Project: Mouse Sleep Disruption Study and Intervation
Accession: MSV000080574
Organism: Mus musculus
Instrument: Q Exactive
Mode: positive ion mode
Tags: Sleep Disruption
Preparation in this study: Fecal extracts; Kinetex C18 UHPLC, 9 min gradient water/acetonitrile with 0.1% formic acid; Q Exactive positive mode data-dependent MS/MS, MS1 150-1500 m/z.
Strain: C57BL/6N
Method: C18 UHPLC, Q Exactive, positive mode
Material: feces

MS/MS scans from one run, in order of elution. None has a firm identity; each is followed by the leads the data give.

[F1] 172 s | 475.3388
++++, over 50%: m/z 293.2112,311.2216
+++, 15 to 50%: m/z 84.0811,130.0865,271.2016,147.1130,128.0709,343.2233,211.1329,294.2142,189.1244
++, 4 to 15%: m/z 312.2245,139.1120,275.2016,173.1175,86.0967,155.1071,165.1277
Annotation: Tentative composition C24H47N2O7+. Confidence 0.59.
Peak formulas, by exact mass: m/z 84.0811 C5H10N+; m/z 86.0967 C5H12N+; m/z 128.0709 C6H10NO2+; m/z 130.0865 C6H12NO2+; m/z 139.1120 C9H15O+; m/z 147.1130 C6H15N2O2+; m/z 155.1071 C9H15O2+; m/z 165.1277 C11H17O+; m/z 173.1175 C9H17O3+; m/z 189.1244 C8H17N2O3+; m/z 211.1329 C12H19O3+; m/z 271.2016 C14H27N2O3+; m/z 311.2216 C18H31O4+; m/z 343.2233 C17H31N2O5+

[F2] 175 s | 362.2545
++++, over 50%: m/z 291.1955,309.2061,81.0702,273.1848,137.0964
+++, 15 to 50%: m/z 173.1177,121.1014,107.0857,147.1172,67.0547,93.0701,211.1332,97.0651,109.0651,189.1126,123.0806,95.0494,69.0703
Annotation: [M+NH4]+ of C18H32O6; a weak lead is delta14-9-PhytoF, CCC(O)C=CC(O)C1CC(O)C(CCCCCCCC(=O)O)O1 or something close to it. Confidence 0.59.
Chance of each structure for C18H32O6 [M+NH4]+: delta14-10-PhytoF, CCC(O)C=CC1OC(C(O)CCCCCCCC(=O)O)CC1O 0.13; delta14-9-PhytoF, CCC(O)C=CC(O)C1CC(O)C(CCCCCCCC(=O)O)O1 0.09; delta10-13-PhytoF, CCC1OC(C(O)C=CC(O)CCCCCCCC(=O)O)CC1O 0.04; FA 18:2+4O, CCC(O)C1CC(O)C(C=CC(O)CCCCCCCC(=O)O)O1 0.04; other 0.70
Peak formulas, by exact mass: m/z 67.0547 C5H7+; m/z 69.0703 C5H9+; m/z 81.0702 C6H9+; m/z 93.0701 C7H9+; m/z 95.0494 C6H7O+; m/z 97.0651 C6H9O+; m/z 107.0857 C8H11+; m/z 109.0651 C7H9O+; m/z 123.0806 C8H11O+; m/z 137.0964 C9H13O+; m/z 147.1172 C11H15+; m/z 173.1177 C9H17O3+; m/z 189.1126 C9H17O4+; m/z 273.1848 C18H25O2+; m/z 291.1955 C18H27O3+; m/z 309.2061 C18H29O4+

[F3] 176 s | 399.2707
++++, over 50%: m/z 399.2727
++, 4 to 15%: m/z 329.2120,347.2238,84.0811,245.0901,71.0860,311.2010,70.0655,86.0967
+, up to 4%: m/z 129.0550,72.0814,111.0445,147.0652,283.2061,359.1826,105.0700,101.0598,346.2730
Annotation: Small ions: 105.0700 C8H9+, 86.0967 C5H12N+, 84.0811 C5H10N+, 72.0814 C4H10N+, 71.0860 C5H11+, 70.0655 C4H8N+. No confident formula. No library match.

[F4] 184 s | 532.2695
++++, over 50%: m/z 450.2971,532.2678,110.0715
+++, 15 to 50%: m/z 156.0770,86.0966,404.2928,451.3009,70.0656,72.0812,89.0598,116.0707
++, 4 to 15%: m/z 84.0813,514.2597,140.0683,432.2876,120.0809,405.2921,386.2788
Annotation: Small ions: 120.0809 C8H10N+, 116.0707 C5H10NO2+, 89.0598 C4H9O2+, 86.0966 C5H12N+, 84.0813 C5H10N+, 72.0812 C4H10N+, 70.0656 C4H8N+. No confident formula. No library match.

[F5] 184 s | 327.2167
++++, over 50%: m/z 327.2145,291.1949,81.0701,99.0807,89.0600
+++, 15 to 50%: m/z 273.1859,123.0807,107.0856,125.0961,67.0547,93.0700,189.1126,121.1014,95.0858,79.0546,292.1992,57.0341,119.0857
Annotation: Mass differences fit 2 H2O to 291.1949, 3 H2O to 273.1859. Small ions: 119.0857 C9H11+, 107.0856 C8H11+, 95.0858 C7H11+, 93.0700 C7H9+, 89.0600 C4H9O2+, 81.0701 C6H9+, 79.0546 C6H7+, 67.0547 C5H7+, 57.0341 C3H5O+. No confident formula. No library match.

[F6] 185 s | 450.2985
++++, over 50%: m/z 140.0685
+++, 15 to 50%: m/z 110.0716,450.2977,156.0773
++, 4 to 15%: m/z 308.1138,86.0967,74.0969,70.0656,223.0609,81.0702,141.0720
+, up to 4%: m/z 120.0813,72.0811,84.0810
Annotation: Tentative composition C24H40N3O5+. A better scan would help confirm this. Much of the strong signal is not assigned to this ion.

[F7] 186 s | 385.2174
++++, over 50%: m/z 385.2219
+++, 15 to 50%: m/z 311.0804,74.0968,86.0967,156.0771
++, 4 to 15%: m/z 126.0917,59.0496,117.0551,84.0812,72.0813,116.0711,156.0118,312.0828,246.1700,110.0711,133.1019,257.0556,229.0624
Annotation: Small ions: 133.1019 C10H13+, 117.0551 C5H9O3+, 116.0711 C5H10NO2+, 86.0967 C5H12N+, 84.0812 C5H10N+, 74.0968 C4H12N+, 72.0813 C4H10N+, 59.0496 C3H7O+. No confident formula. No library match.

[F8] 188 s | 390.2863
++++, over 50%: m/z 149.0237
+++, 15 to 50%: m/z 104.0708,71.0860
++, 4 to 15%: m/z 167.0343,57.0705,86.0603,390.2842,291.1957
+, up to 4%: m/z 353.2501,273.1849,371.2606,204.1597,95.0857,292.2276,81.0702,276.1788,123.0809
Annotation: Small ions: 104.0708 C4H10NO2+, 86.0603 C4H8NO+, 71.0860 C5H11+, 57.0705 C4H9+. No confident formula. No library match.

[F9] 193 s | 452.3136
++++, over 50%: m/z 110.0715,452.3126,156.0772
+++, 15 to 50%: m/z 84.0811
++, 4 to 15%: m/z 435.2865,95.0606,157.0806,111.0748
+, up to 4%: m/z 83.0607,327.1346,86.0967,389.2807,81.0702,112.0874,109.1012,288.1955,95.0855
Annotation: Tentative composition C24H42N3O5+. A better scan would help confirm this. Confidence 0.71.
Peak formulas, by exact mass: m/z 84.0811 C5H10N+; m/z 95.0606 C5H7N2+; m/z 110.0715 C5H8N3+; m/z 156.0772 C6H10N3O2+; m/z 435.2865 C24H39N2O5+; m/z 452.3126 precursor

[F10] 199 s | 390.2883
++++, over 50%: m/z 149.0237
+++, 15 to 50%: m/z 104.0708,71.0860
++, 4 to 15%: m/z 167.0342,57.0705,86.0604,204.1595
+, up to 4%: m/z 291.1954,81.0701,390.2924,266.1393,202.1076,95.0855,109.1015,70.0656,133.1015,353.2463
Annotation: Tentative composition C20H40NO6+. Another ion of the same compound would help confirm this. Confidence 0.53.
Peak formulas, by exact mass: m/z 57.0705 C4H9+; m/z 71.0860 C5H11+; m/z 149.0237 C8H5O3+; m/z 167.0342 C8H7O4+; m/z 204.1595 C10H22NO3+

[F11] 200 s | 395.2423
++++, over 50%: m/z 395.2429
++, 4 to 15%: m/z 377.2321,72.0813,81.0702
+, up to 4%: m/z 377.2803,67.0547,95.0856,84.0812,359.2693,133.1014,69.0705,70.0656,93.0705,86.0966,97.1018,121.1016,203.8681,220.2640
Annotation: Mass differences fit H2O to 377.2321. Small ions: 133.1014 C10H13+, 97.1018 C7H13+, 95.0856 C7H11+, 93.0705 C7H9+, 86.0966 C5H12N+, 84.0812 C5H10N+, 81.0702 C6H9+, 72.0813 C4H10N+, 70.0656 C4H8N+, 69.0705 C5H9+, 67.0547 C5H7+. Candidate ion formulas, none certain: C23H31N4O2+ (81% of fragment height). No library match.

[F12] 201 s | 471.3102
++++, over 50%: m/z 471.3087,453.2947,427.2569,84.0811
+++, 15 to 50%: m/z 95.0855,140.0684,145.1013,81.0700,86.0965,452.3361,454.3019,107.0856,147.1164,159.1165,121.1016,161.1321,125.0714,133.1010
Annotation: Small ions: 161.1321 C12H17+, 159.1165 C12H15+, 147.1164 C11H15+, 145.1013 C11H13+, 133.1010 C10H13+, 107.0856 C8H11+, 95.0855 C7H11+, 86.0965 C5H12N+, 84.0811 C5H10N+, 81.0700 C6H9+. No confident formula. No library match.

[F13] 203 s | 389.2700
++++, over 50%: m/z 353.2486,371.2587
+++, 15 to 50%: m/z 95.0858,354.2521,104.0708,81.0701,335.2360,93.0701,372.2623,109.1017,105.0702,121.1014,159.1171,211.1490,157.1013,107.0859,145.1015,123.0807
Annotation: [M+H-2H2O]+ of C24H40O6; probably CC(CCC(=O)O)C1CCC2C3C(O)C(O)C4CC(O)CCC4(C)C3CC(O)C12C or a near isomer. Confidence 0.80.
Chance of each structure: 3beta,7alpha,12alpha-Trihydroxychol-5-en-24-oic Acid, CC(CCC(=O)O)C1CCC2C3C(O)C=C4CC(O)CCC4(C)C3CC(O)C12C as [M+H-H2O]+ 0.11; CC(CCC(=O)O)C1CCC2C3C(O)C(O)C4CC(O)CCC4(C)C3CC(O)C12C as [M+H-2H2O]+ 0.05; CC(CCC(=O)O)C1CCC2C3C(=O)C(O)C4CC(O)CCC4(C)C3CCC12C as [M+H-H2O]+ 0.04; other 0.80
Peak formulas, by exact mass: m/z 81.0701 C6H9+; m/z 93.0701 C7H9+; m/z 95.0858 C7H11+; m/z 105.0702 C8H9+; m/z 107.0859 C8H11+; m/z 109.1017 C8H13+; m/z 123.0807 C8H11O+; m/z 145.1015 C11H13+; m/z 157.1013 C12H13+; m/z 159.1171 C12H15+; m/z 211.1490 C16H19+; m/z 335.2360 C24H31O+; m/z 353.2486 C24H33O2+; m/z 371.2587 C24H35O3+

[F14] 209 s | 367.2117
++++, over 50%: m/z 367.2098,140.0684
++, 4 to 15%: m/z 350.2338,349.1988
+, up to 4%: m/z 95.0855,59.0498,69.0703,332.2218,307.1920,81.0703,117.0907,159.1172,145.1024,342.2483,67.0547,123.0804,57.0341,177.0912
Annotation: Tentative composition C18H32NaO6+. A better scan would help confirm this.

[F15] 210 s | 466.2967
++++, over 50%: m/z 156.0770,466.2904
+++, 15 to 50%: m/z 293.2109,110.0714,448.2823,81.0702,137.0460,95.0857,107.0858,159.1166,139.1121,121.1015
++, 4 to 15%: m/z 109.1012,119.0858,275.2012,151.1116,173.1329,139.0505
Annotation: Small ions: 173.1329 C13H17+, 159.1166 C12H15+, 119.0858 C9H11+, 109.1012 C8H13+, 107.0858 C8H11+, 95.0857 C7H11+, 81.0702 C6H9+. No confident formula. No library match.

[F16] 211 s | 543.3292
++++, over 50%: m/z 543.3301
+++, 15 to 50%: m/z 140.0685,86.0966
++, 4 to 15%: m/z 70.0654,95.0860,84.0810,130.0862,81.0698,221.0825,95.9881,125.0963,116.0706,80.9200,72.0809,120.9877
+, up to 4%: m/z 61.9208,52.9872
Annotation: Small ions: 116.0706 C5H10NO2+, 95.0860 C7H11+, 86.0966 C5H12N+, 84.0810 C5H10N+, 81.0698 C6H9+, 72.0809 C4H10N+, 70.0654 C4H8N+. No confident formula. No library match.

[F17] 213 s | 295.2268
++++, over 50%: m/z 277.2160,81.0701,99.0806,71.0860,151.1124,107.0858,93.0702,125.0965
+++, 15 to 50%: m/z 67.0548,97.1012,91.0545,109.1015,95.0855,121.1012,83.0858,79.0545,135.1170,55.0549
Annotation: A weak lead: FA 18:3;O, C18H30O3, [M+H]+. Confidence 0.54.
Peak formulas, by exact mass: m/z 55.0549 C4H7+; m/z 67.0548 C5H7+; m/z 71.0860 C5H11+; m/z 79.0545 C6H7+; m/z 81.0701 C6H9+; m/z 83.0858 C6H11+; m/z 91.0545 C7H7+; m/z 93.0702 C7H9+; m/z 95.0855 C7H11+; m/z 97.1012 C7H13+; m/z 99.0806 C6H11O+; m/z 107.0858 C8H11+; m/z 109.1015 C8H13+; m/z 125.0965 C8H13O+; m/z 135.1170 C10H15+; m/z 151.1124 C10H15O+; m/z 277.2160 C18H29O2+

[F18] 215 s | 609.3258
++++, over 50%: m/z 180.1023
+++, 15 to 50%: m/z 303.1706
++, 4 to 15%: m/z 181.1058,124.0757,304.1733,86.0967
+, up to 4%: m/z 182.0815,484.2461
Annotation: Tentative composition C33H45N4O7+. Likely class: Tetrapyrroles and derivatives. Confidence 0.87.
Peak formulas, by exact mass: m/z 86.0967 C5H12N+; m/z 124.0757 C7H10NO+; m/z 180.1023 C10H14NO2+; m/z 303.1706 C17H23N2O3+

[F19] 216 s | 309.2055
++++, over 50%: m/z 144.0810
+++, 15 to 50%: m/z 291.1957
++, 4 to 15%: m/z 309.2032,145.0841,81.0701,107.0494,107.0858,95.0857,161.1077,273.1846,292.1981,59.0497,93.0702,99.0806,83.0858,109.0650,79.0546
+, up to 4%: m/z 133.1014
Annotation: Ion formula C18H29O4+; adduct and structure open. Much of the strong signal is not assigned to this ion.

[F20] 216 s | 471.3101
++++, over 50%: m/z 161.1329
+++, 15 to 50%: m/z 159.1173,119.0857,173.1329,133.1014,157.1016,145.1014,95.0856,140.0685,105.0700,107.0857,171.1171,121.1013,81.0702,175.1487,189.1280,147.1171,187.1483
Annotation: Likely formula C29H42O5 ([M+H]+, ion C29H43O5+). Confidence 0.86.
Peak formulas, by exact mass: m/z 81.0702 C6H9+; m/z 95.0856 C7H11+; m/z 105.0700 C8H9+; m/z 107.0857 C8H11+; m/z 119.0857 C9H11+; m/z 133.1014 C10H13+; m/z 145.1014 C11H13+; m/z 147.1171 C11H15+; m/z 157.1016 C12H13+; m/z 159.1173 C12H15+; m/z 161.1329 C12H17+; m/z 171.1171 C13H15+; m/z 173.1329 C13H17+; m/z 175.1487 C13H19+; m/z 187.1483 C14H19+; m/z 189.1280 C13H17O+

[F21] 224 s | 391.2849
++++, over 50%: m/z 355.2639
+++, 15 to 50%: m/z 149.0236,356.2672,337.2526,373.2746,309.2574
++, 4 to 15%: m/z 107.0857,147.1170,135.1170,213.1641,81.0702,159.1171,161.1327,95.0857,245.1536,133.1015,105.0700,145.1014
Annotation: [M+H]+ of C24H38O4; probably 12-Ketolithocholic acid, CC(CCC(=O)O)C1CCC2C3CCC4CC(O)CCC4(C)C3CC(=O)C12C or a near isomer. Confidence 0.74.
Chance of each structure for C24H38O4 [M+H]+: 12-Ketolithocholic acid, CC(CCC(=O)O)C1CCC2C3CCC4CC(O)CCC4(C)C3CC(=O)C12C 0.28; 3beta-Hydroxy-11-oxo-5beta-cholan-24-oic Acid, CC(CCC(=O)O)C1CCC2C3CCC4CC(O)CCC4(C)C3C(=O)CC12C 0.12; 3alpha,7beta-Dihydroxy-5beta-chol-22-en-24-oic Acid, CC(C=CC(=O)O)C1CCC2C3C(O)CC4CC(O)CCC4(C)C3CCC12C 0.06; 7beta-Hydroxy-12-oxo-5beta-cholan-24-oic Acid, CC(CCC(=O)O)C1CCC2C3C(O)CC4CCCCC4(C)C3CC(=O)C12C 0.05; other 0.49
Peak formulas, by exact mass: m/z 81.0702 C6H9+; m/z 95.0857 C7H11+; m/z 105.0700 C8H9+; m/z 107.0857 C8H11+; m/z 133.1015 C10H13+; m/z 135.1170 C10H15+; m/z 145.1014 C11H13+; m/z 147.1170 C11H15+; m/z 149.0236 C8H5O3+; m/z 159.1171 C12H15+; m/z 161.1327 C12H17+; m/z 213.1641 C16H21+; m/z 245.1536 C16H21O2+; m/z 309.2574 C23H33+; m/z 337.2526 C24H33O+; m/z 355.2639 C24H35O2+; m/z 373.2746 C24H37O3+

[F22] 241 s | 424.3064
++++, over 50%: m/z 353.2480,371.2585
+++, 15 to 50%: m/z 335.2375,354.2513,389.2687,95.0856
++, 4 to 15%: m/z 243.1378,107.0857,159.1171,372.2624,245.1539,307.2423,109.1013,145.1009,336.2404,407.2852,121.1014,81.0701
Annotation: [M+NH4]+ of C24H38O5; probably CC(CCC(=O)O)C1CCC2C3C(=O)C(O)C4CC(O)CCC4(C)C3CCC12C or a near isomer. Confidence 0.72.
Chance of each structure for C24H38O5 [M+NH4]+: CC(CCC(=O)O)C1CCC2C3C(=O)C(O)C4CC(O)CCC4(C)C3CCC12C 0.14; other 0.86
Peak formulas, by exact mass: m/z 81.0701 C6H9+; m/z 95.0856 C7H11+; m/z 107.0857 C8H11+; m/z 109.1013 C8H13+; m/z 145.1009 C11H13+; m/z 159.1171 C12H15+; m/z 307.2423 C23H31+; m/z 335.2375 C24H31O+; m/z 353.2480 C24H33O2+; m/z 371.2585 C24H35O3+; m/z 389.2687 C24H37O4+

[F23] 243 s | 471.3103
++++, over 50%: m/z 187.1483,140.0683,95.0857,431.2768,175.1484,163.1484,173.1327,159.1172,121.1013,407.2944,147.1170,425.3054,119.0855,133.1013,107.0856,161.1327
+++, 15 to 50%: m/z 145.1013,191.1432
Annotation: Likely formula C29H42O5 ([M+H]+, ion C29H43O5+). Confidence 0.83.
Peak formulas, by exact mass: m/z 95.0857 C7H11+; m/z 107.0856 C8H11+; m/z 119.0855 C9H11+; m/z 133.1013 C10H13+; m/z 145.1013 C11H13+; m/z 147.1170 C11H15+; m/z 159.1172 C12H15+; m/z 161.1327 C12H17+; m/z 163.1484 C12H19+; m/z 173.1327 C13H17+; m/z 175.1484 C13H19+; m/z 187.1483 C14H19+; m/z 191.1432 C13H19O+; m/z 407.2944 C28H39O2+; m/z 425.3054 C28H41O3+; m/z 431.2768 C26H39O5+

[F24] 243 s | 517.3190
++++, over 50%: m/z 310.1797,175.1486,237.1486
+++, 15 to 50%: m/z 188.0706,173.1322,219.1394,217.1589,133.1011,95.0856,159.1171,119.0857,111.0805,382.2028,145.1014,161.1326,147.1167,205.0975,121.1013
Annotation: Tentative composition C30H45O7+. Confidence 0.65.
Peak formulas, by exact mass: m/z 95.0856 C7H11+; m/z 111.0805 C7H11O+; m/z 119.0857 C9H11+; m/z 133.1011 C10H13+; m/z 145.1014 C11H13+; m/z 147.1167 C11H15+; m/z 159.1171 C12H15+; m/z 161.1326 C12H17+; m/z 173.1322 C13H17+; m/z 175.1486 C13H19+; m/z 217.1589 C15H21O+; m/z 219.1394 C14H19O2+; m/z 237.1486 C14H21O3+; m/z 310.1797 C17H26O5+•

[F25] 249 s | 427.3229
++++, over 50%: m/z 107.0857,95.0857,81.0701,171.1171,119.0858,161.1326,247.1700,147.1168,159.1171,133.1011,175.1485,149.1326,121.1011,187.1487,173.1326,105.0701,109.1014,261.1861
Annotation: Ion formula C28H43O3+; adduct and structure open. A better scan would help confirm this. Confidence 0.95.
Peak formulas, by exact mass: m/z 81.0701 C6H9+; m/z 95.0857 C7H11+; m/z 105.0701 C8H9+; m/z 107.0857 C8H11+; m/z 109.1014 C8H13+; m/z 119.0858 C9H11+; m/z 133.1011 C10H13+; m/z 147.1168 C11H15+; m/z 149.1326 C11H17+; m/z 159.1171 C12H15+; m/z 161.1326 C12H17+; m/z 171.1171 C13H15+; m/z 173.1326 C13H17+; m/z 175.1485 C13H19+; m/z 187.1487 C14H19+; m/z 247.1700 C16H23O2+; m/z 261.1861 C17H25O2+
